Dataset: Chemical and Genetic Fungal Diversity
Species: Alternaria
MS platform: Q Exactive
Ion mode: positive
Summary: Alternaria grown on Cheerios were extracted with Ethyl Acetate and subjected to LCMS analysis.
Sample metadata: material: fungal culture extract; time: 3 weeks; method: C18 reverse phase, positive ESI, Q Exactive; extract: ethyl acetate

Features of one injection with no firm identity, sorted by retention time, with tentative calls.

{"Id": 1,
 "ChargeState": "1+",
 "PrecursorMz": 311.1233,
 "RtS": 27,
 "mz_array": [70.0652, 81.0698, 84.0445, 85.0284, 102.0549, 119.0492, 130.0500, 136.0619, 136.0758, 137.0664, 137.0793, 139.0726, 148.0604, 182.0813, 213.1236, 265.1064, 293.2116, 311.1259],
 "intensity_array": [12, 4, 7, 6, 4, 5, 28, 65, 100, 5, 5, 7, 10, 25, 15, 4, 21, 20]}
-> C14H19N2O6+; most likely C14H18N2O6 as [M+H]+. No structure assigned. Class: Carboxylic acids and derivatives. A better scan would help confirm this.
Possible structures for C14H18N2O6 [M+H]+ (probability): tyrosylglutamic acid, NC(Cc1ccc(O)cc1)C(=O)NC(CCC(=O)O)C(=O)O, p=0.39; not listed, p=0.61
Peak assignments: 70.0652 C4H8N+; 84.0445 C4H6NO+; 85.0284 C4H5O2+; 102.0549 C4H8NO2+; 119.0492 C8H7O+; 130.0500 C5H8NO3+; 136.0758 C8H10NO+; 148.0604 C5H10NO4+; 182.0813 C9H12NO3+; 213.1236 C10H17N2O3+ (C4H2O3 lost); 311.1259 precursor

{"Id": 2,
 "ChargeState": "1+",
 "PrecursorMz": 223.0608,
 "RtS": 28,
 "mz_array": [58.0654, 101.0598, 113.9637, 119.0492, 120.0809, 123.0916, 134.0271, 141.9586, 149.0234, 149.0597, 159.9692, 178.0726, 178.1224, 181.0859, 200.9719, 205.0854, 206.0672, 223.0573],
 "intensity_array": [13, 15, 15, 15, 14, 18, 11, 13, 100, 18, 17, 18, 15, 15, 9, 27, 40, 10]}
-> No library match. Formula: undetermined. Losses from the precursor: C2H2O3 to 149.0597. By mass alone: 101.0598 C5H9O2+, 58.0654 C3H8N+.

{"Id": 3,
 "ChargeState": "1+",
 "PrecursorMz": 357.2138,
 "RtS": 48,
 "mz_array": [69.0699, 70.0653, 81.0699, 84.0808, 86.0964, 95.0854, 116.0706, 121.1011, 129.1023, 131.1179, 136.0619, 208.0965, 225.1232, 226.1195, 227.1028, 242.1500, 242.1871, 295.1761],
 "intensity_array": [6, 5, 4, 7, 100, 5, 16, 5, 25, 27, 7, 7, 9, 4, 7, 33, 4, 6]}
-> Tentatively Ile-Gln-Pro, CCC(C)C(N)C(=O)NC(CCC(N)=O)C(=O)N1CCCC1C(=O)O or a related isomer (C16H28N4O5, [M+H]+). Class: Carboxylic acids and derivatives.
Peak assignments: 69.0699 C5H9+; 70.0653 C4H8N+; 81.0699 C6H9+; 84.0808 C5H10N+; 86.0964 C5H12N+; 95.0854 C7H11+; 116.0706 C5H10NO2+; 129.1023 C6H13N2O+; 131.1179 C6H15N2O+; 208.0965 C11H14NO3+; 225.1232 C11H17N2O3+; 226.1195 C10H16N3O3+; 227.1028 C10H15N2O4+; 242.1500 C11H20N3O3+; 242.1871 C12H24N3O2+; 295.1761 C14H23N4O3+ (C2H6O2 lost)

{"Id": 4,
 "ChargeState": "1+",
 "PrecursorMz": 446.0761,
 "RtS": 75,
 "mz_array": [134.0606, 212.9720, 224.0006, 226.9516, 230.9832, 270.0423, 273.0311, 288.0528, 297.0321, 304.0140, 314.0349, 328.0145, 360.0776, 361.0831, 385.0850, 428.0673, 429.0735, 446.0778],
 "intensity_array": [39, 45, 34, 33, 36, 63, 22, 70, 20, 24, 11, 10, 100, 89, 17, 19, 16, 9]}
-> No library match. Ranked ion formulas (unconfirmed): C19H22Cl2NO7+ (score 0.22, explains 94%). Losses from the precursor: C5H8O4 to 314.0349.

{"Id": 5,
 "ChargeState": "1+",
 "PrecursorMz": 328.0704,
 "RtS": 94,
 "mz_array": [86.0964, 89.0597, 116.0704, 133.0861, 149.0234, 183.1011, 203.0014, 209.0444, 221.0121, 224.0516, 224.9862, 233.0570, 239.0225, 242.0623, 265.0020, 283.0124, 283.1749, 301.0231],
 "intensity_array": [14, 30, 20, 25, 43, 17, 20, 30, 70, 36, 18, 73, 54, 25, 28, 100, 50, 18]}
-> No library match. Formula: undetermined. Losses from the precursor: C2H7N to 283.0124. By mass alone: 133.0861 C6H13O3+, 116.0704 C5H10NO2+, 89.0597 C4H9O2+, 86.0964 C5H12N+. Often a marker: 133.0861 (polyethylene glycol unit), 89.0597 (polyethylene glycol unit); isomers are possible.

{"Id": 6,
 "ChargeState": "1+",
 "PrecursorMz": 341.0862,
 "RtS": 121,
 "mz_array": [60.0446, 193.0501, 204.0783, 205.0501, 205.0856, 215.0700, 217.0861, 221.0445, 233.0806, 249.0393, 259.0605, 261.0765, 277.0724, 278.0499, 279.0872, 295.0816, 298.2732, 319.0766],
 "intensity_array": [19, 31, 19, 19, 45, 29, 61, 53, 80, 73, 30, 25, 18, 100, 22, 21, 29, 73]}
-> C15H17O9+; most likely C15H16O9 as [M+H]+. No structure assigned.
Peak assignments: 193.0501 C10H9O4+; 204.0783 C12H12O3+•; 205.0501 C11H9O4+; 205.0856 C12H13O3+; 215.0700 C13H11O3+; 217.0861 C13H13O3+; 221.0445 C11H9O5+; 233.0806 C13H13O4+; 249.0393 C12H9O6+ (C3H8O3 lost); 259.0605 C14H11O5+ (CH6O4 lost); 261.0765 C14H13O5+ (CH4O4 lost); 279.0872 C14H15O6+ (CH2O3 lost); 295.0816 C14H15O7+ (CH2O2 lost)

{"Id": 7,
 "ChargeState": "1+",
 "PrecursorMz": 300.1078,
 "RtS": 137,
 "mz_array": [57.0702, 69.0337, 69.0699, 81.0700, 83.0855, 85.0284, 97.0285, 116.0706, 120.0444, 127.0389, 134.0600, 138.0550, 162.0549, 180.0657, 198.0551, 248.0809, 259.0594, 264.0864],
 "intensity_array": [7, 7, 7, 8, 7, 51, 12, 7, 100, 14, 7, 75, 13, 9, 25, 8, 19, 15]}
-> Tentatively O=C(O)c1ccccc1NC1OC(CO)C(O)C(O)C1O or a related isomer (C13H17NO7, [M+H]+).
Possible structures for C13H17NO7 [M+H]+ (probability): O=C(O)c1ccccc1NC1OC(CO)C(O)C(O)C1O, p=0.35; anthraniloyl-O-glucose, Nc1ccccc1C(=O)OC1OC(CO)C(O)C(O)C1O, p=0.06; 2-[(3,4,5,6-tetrahydroxy-2-oxohexyl)amino]benzoic acid, O=C(O)c1ccccc1NCC(=O)C(O)C(O)C(O)CO, p=0.04; not listed, p=0.55
Peak assignments: 57.0702 C4H9+; 69.0337 C4H5O+; 69.0699 C5H9+; 81.0700 C6H9+; 83.0855 C6H11+; 85.0284 C4H5O2+; 97.0285 C5H5O2+; 116.0706 C5H10NO2+; 120.0444 C7H6NO+; 127.0389 C6H7O3+; 134.0600 C8H8NO+; 138.0550 C7H8NO2+; 162.0549 C9H8NO2+; 180.0657 C9H10NO3+; 198.0551 C12H8NO2+; 264.0864 C13H14NO5+ (2 H2O lost)

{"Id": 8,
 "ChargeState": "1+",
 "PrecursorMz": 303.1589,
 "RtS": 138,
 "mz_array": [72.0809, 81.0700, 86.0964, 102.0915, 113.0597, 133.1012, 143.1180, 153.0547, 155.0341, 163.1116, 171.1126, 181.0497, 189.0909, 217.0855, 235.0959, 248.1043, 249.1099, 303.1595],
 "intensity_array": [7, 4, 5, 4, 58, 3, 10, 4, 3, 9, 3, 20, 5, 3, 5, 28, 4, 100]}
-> C18H23O4+; most likely C18H22O4 as [M+H]+. No structure assigned.
Possible structures for C18H22O4 [M+H]+ (probability): Solanapyrone A, COc1cc(C2C(C)C=CC3CCCCC32)oc(=O)c1C=O, p=0.15; prosolanapyrone III, CC=CC=CCCCCC=Cc1cc(OC)c(C=O)c(=O)o1, p=0.10; C=C1CCC(=C(C)C)CC1CC1=C(O)C(=O)C(OC)=CC1=O, p=0.04; not listed, p=0.71
Peak assignments: 81.0700 C6H9+; 113.0597 C6H9O2+; 133.1012 C10H13+; 153.0547 C8H9O3+; 155.0341 C7H7O4+; 163.1116 C11H15O+; 181.0497 C9H9O4+; 189.0909 C12H13O2+; 217.0855 C13H13O3+ (C5H10O lost); 235.0959 C13H15O4+ (C5H8 lost); 248.1043 C14H16O4+•; 303.1595 precursor

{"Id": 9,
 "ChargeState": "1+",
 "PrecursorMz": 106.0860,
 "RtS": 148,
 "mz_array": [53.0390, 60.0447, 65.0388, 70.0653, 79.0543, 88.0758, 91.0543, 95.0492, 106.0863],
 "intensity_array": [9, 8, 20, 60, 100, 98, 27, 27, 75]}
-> Composition C4H12NO2+; not identified further.

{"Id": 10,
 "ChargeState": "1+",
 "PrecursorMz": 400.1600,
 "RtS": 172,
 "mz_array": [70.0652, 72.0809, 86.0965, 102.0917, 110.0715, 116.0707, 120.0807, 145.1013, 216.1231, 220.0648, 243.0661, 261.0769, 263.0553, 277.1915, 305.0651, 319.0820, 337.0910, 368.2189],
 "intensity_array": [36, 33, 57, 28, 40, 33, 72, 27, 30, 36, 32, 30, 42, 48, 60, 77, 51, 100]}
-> C18H26NO9+; most likely C18H25NO9 as [M+H]+. No structure assigned. A better scan would help confirm this.
Peak assignments: 70.0652 C4H8N+; 72.0809 C4H10N+; 86.0965 C5H12N+; 102.0917 C5H12NO+; 116.0707 C5H10NO2+; 120.0807 C8H10N+; 145.1013 C11H13+; 216.1231 C10H18NO4+; 305.0651 C15H13O7+ (C3H13NO2 lost); 319.0820 C16H15O7+ (C2H11NO2 lost); 337.0910 C16H17O8+ (C2H9NO lost)

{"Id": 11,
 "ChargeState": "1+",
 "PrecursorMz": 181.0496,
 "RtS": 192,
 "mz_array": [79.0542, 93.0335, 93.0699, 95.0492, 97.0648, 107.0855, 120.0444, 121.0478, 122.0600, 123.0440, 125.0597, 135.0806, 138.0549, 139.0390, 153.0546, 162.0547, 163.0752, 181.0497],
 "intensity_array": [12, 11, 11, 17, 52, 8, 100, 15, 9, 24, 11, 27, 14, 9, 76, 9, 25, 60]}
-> Composition C9H9O4+; not identified further.
Peak assignments: 79.0542 C6H7+; 93.0335 C6H5O+ (C3H4O3 lost); 93.0699 C7H9+ (C2O4 lost); 95.0492 C6H7O+ (C3H2O3 lost); 97.0648 C6H9O+ (C3O3 lost); 123.0440 C7H7O2+ (C2H2O2 lost); 125.0597 C7H9O2+ (C2O2 lost); 139.0390 C7H7O3+ (C2H2O lost); 153.0546 C8H9O3+ (CO lost); 181.0497 precursor

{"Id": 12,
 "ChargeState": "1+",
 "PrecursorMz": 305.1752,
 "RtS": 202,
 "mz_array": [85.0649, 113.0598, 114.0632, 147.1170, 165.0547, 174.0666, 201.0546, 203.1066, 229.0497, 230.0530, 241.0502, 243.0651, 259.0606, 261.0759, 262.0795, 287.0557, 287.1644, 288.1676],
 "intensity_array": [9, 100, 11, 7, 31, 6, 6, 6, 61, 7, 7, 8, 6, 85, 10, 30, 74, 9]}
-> C18H25O4+; most likely C18H24O4 as [M+H]+. No structure assigned.
Peak assignments: 85.0649 C5H9O+; 113.0598 C6H9O2+; 147.1170 C11H15+; 165.0547 C9H9O3+; 203.1066 C13H15O2+; 287.1644 C18H23O3+ (H2O lost)

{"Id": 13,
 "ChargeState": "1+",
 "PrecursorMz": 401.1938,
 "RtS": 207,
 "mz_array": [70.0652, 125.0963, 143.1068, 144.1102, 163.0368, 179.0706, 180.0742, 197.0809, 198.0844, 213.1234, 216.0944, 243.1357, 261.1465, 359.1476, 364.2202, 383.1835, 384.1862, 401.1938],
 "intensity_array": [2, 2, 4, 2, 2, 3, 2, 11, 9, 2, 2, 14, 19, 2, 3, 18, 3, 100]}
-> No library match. Formula: undetermined. Losses from the precursor: H2O to 383.1835, C3H6 to 359.1476. By mass alone: 143.1068 C8H15O2+, 125.0963 C8H13O+, 70.0652 C4H8N+.

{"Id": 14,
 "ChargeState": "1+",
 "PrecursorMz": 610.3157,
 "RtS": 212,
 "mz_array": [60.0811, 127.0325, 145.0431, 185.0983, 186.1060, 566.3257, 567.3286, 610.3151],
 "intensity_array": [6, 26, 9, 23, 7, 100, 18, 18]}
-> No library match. Formula: undetermined. Losses from the precursor: CO2 to 566.3257. By mass alone: 60.0811 C3H10N+.

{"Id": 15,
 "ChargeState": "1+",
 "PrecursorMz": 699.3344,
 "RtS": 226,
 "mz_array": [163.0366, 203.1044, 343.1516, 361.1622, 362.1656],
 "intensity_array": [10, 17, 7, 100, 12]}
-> C36H52NaO12+; most likely C18H26O6 as [2M+Na]+. No structure assigned. This ion alone may not settle the call.
Peak assignments: 163.0366 C7H8NaO3+; 203.1044 C11H16NaO2+; 343.1516 C18H24NaO5+; 361.1622 C18H26NaO6+
